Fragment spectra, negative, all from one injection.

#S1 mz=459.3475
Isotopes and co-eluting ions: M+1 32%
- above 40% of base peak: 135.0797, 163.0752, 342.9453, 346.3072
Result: Tentative composition C29H47O4-. Retention time: 12.1 min. Collision energy 60.

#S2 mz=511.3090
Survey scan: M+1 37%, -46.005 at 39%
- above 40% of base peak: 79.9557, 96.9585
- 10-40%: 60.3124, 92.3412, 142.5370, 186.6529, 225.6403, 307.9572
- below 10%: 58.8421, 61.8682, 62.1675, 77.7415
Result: Ion formula C28H47O6S-; adduct and structure open. This ion alone may not settle the call. Much of the strong signal is not assigned to this ion. Retention time: 12.2 min. Collision energy 60.

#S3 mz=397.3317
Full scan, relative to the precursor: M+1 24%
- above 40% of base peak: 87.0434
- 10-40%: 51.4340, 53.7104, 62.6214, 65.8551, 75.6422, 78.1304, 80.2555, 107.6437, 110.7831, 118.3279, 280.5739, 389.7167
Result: Ion formula C24H45O4-; adduct and structure open. A better scan would help confirm this. Much of the strong signal is not assigned to this ion. Retention time: 12.3 min. Collision energy 60.

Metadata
Organism: Rattus norvegicus
MS platform: Thermo Q Exactive Orbitrap
Sample metadata: time: 2 weeks; material: feces; dose: 100 mg/kg body weight; health: CCl4-induced liver fibrosis; treatment: 40% CCl4 + corn oil(Two times each week)
Project: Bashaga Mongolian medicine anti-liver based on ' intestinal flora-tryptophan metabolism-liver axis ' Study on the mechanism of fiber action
